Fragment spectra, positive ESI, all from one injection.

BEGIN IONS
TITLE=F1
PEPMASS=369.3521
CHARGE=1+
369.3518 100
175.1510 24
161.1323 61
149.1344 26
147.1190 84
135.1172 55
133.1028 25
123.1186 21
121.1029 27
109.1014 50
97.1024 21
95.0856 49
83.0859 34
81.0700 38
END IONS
Ion formula C27H45+; adduct and structure open. Class: Steroids and steroid derivatives. Confidence 1.00. RT = 2.0 min.
Fragment ions: 81.0700 C6H9+; 83.0859 C6H11+; 95.0856 C7H11+; 97.1024 C7H13+; 109.1014 C8H13+; 135.1172 C10H15+; 161.1323 C12H17+; 369.3518 C27H45+ precursor

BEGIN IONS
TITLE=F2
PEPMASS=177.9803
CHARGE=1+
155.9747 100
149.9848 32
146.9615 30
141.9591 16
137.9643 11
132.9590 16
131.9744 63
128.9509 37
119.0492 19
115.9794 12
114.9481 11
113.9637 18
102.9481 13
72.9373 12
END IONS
Reads as inorganic or metal-containing ion. Confidence 0.80. RT = 7.9 min

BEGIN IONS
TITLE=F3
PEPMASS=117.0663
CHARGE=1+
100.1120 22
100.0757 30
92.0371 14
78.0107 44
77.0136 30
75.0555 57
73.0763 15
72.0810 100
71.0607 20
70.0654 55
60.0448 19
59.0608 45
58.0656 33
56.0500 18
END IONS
Likely formula C4H8N2O2 ([M+H]+, ion C4H9N2O2+). RT = 6.8 min

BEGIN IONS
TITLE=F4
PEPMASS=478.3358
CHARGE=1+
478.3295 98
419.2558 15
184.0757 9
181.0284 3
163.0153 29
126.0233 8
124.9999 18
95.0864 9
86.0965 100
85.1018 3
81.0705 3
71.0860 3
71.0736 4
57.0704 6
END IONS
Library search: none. No formula scored well. Low-mass fragments fit 95.0864 C7H11+, 86.0965 C5H12N+, 57.0704 C4H9+. RT = 5.6 min

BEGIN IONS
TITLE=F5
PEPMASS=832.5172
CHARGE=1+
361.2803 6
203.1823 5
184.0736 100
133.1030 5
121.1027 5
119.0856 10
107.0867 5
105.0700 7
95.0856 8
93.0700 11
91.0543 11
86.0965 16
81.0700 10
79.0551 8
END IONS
Tentatively the lipid PS 40:8 (C46H74NO10P, [M+H]+). This scan alone may not settle the call. Confidence 0.50. RT = 3.6 min.
Fragment ions: 79.0551 C6H7+; 81.0700 C6H9+; 86.0965 C5H12N+; 91.0543 C7H7+; 93.0700 C7H9+; 95.0856 C7H11+; 105.0700 C8H9+; 107.0867 C8H11+; 119.0856 C9H11+; 184.0736 C5H15NO4P+

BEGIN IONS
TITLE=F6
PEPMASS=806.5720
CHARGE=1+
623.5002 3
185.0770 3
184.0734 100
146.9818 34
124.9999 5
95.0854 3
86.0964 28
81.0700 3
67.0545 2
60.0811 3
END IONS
Best ion formula, uncertain: C44H82NNaO8P+. Class: Glycerophospholipids. Confidence 0.60. RT = 7.7 min.
Fragment ions: 86.0964 C5H12N+; 146.9818 C2H5NaO4P+

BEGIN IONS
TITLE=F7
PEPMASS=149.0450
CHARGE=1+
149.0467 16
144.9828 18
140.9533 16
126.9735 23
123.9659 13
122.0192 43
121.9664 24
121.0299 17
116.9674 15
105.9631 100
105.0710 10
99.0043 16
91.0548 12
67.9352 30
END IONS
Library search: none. No formula scored well. RT = 2.0 min

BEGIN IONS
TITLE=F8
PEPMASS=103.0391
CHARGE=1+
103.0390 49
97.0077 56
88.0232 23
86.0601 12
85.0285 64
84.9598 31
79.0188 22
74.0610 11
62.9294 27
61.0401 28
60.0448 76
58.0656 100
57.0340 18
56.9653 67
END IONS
Likely formula C4H6O3 ([M+H]+, ion C4H7O3+). Some main peaks are unassigned, so the spectrum may be mixed. RT = 1.2 min

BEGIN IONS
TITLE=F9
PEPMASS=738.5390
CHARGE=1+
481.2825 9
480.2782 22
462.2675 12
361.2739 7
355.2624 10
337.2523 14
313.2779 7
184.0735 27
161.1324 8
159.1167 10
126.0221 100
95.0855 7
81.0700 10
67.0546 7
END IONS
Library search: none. No formula scored well. Low-mass fragments fit 161.1324 C12H17+, 159.1167 C12H15+, 95.0855 C7H11+, 81.0700 C6H9+, 67.0546 C5H7+. RT = 5.2 min

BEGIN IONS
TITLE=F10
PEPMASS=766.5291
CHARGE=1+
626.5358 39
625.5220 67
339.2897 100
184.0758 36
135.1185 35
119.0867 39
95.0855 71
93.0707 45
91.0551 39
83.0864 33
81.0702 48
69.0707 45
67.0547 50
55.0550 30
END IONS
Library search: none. No formula scored well. Low-mass fragments fit 119.0867 C9H11+, 95.0855 C7H11+, 93.0707 C7H9+, 91.0551 C7H7+, 83.0864 C6H11+, 81.0702 C6H9+, 69.0707 C5H9+, 67.0547 C5H7+, 55.0550 C4H7+. RT = 3.3 min

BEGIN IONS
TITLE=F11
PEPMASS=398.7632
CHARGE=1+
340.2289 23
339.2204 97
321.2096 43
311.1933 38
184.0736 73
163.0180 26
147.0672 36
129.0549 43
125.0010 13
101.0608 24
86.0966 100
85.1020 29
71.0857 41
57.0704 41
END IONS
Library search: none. No formula scored well. Low-mass fragments fit 101.0608 C5H9O2+, 86.0966 C5H12N+, 85.1020 C6H13+, 71.0857 C5H11+, 57.0704 C4H9+. RT = 4.1 min

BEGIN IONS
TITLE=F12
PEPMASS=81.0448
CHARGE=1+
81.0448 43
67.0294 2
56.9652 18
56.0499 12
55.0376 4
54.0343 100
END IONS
Likely formula C4H4N2 ([M+H]+, ion C4H5N2+). Confidence 0.88. RT = 7.8 min.
Structure candidates, most likely first: Pyrimidine, c1cncnc1 as [M+H]+, p=0.09; 1H-imidazol-5-ylmethanol, OCc1cnc[nH]1 as [M+H-H2O]+, p=0.07; Pyrazine, c1cnccn1 as [M+H]+, p=0.03; not listed, p=0.81
Fragment ions: 54.0343 C3H4N+ (loss of HCN); 81.0448 C4H5N2+ precursor

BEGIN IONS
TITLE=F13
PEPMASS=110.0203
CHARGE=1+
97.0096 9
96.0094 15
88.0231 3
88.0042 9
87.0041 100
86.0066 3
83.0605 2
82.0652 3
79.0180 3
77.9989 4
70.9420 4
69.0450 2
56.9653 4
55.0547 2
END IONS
Likely magnesium adduct ion: MgC2H4N3O+. This scan alone may not settle the call. Confidence 0.89. RT = 1.5 min

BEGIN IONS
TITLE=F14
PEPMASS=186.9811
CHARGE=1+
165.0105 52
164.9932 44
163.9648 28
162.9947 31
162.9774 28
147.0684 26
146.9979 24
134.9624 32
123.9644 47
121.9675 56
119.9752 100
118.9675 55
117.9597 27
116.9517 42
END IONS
Reads as inorganic or metal-containing ion. This scan alone may not settle the call. Confidence 0.78. RT = 6.1 min

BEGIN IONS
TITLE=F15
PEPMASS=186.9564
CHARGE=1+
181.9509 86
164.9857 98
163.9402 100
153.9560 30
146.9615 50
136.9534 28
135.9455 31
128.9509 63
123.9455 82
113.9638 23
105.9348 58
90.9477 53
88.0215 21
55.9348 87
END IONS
Reads as inorganic or metal-containing ion. Confidence 0.80. RT = 9.0 min

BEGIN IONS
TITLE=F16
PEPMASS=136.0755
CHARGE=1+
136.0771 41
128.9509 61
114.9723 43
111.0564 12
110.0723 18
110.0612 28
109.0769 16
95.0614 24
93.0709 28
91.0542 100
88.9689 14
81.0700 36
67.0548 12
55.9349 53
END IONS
Best ion formula, uncertain: C8H10NO+. RT = 0.4 min

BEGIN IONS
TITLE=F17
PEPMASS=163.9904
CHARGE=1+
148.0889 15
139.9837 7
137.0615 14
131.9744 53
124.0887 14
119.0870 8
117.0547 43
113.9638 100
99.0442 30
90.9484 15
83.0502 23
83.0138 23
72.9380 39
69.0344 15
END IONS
Likely iron adduct ion: FeC5H6N3+. Confidence 0.78. RT = 3.7 min

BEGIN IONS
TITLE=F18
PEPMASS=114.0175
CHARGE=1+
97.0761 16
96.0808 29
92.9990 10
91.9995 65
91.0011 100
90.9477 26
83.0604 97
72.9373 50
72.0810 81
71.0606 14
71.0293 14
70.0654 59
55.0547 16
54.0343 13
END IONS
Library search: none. No formula scored well. Low-mass fragments fit 54.0343 C3H4N+. RT = 4.2 min

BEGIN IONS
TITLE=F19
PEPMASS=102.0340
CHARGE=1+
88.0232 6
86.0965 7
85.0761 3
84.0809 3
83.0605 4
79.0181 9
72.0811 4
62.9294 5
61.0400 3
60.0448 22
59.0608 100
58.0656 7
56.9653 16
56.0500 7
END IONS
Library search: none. No formula scored well. RT = 4.6 min

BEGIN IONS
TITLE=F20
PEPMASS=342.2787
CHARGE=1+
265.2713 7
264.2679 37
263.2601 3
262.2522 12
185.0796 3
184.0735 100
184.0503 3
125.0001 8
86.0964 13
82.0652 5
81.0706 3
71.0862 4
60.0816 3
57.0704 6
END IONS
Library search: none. No formula scored well. Low-mass fragments fit 86.0964 C5H12N+, 82.0652 C5H8N+, 57.0704 C4H9+. RT = 5.5 min

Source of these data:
Instrument: Q-Exactive
This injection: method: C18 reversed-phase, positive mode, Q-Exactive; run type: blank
Data set: Mouse Blood Metabolites
Accession: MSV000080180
